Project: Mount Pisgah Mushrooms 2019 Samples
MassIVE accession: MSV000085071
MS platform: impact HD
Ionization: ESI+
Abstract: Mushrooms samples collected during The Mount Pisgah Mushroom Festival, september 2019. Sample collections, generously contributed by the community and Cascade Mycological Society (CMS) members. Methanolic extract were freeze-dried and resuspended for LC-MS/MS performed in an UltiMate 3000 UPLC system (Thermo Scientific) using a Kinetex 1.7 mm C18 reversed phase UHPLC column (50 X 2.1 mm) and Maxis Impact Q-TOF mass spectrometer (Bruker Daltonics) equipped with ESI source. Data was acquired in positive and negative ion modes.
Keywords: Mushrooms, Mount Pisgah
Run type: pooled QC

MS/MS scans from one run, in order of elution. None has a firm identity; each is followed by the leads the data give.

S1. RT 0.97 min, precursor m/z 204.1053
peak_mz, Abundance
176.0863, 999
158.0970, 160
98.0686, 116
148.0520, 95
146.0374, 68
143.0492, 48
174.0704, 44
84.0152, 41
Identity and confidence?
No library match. Candidate ion formulas, none certain: C9H18NO2S+ (score 0.12, explains 35%).

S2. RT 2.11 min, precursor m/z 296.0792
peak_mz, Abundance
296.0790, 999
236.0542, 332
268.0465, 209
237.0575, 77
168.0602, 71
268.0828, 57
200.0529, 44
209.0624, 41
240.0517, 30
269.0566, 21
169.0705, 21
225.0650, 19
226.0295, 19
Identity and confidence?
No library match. No confident formula. Losses from the precursor: CO to 268.0828, C2H4 to 268.0465.

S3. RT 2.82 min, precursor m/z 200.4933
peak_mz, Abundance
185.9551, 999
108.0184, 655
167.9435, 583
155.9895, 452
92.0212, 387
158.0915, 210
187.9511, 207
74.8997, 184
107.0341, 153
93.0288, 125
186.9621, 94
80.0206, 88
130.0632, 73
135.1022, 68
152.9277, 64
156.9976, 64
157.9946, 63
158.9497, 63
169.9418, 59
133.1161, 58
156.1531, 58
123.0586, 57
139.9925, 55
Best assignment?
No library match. No confident formula.

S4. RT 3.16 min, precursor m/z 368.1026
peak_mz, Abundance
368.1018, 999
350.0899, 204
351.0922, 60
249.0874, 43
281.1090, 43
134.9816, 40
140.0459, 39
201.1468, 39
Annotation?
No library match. No confident formula. Losses from the precursor: H2O to 350.0899.

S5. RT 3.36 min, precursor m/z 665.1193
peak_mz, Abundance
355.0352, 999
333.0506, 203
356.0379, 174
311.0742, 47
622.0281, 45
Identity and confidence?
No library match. Candidate ion formulas, none certain: C23H30NaO21+ (score 0.29, explains 93%); C18H34O24P+ (score 0.20, explains 93%).

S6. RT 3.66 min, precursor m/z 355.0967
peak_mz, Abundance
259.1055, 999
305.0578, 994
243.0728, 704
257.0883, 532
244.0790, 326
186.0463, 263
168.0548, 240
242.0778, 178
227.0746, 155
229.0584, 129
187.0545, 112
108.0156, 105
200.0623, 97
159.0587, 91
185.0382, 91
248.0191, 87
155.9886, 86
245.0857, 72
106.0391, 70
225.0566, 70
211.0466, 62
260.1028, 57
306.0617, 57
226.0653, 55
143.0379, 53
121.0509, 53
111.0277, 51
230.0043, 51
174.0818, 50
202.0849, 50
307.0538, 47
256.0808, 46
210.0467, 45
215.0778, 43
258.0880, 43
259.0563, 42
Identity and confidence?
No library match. Candidate ion formulas, none certain: C15H19N2O6S+ (score 0.48, explains 82%). Fragments with one fitting formula: 106.0391 C5H4N3+.

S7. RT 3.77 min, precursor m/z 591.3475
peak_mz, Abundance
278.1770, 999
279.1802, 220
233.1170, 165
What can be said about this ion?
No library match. Candidate ion formulas, none certain: C32H51N2O6S+ (score 0.14, explains 100%).

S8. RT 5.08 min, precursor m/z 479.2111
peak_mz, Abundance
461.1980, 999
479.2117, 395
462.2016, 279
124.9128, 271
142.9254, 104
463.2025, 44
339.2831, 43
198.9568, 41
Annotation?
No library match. Candidate ion formulas, none certain: C19H36NaO12+ (score 0.30, explains 33%); C25H35O7S+ (score 0.22, explains 33%). Losses from the precursor: H2O to 461.1980.

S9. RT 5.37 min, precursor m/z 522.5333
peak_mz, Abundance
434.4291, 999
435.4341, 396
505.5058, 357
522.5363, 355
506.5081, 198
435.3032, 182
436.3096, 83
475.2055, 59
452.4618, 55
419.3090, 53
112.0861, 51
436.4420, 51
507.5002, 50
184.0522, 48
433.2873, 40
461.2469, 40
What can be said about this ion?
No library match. No confident formula. Losses from the precursor: NH3 to 505.5058. Fragments with one fitting formula: 112.0861 C5H10N3+.

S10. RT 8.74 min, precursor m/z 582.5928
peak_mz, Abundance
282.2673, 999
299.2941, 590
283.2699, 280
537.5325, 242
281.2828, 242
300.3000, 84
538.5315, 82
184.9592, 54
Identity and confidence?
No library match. Candidate ion formulas, none certain: C36H76N3O2+ (score 0.11, explains 75%). Losses from the precursor: C2H7N to 537.5325.

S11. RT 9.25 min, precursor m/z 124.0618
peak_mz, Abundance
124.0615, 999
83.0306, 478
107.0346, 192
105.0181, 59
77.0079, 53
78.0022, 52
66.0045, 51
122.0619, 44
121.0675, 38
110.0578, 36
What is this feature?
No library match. No confident formula. Losses from the precursor: NH3 to 107.0346.
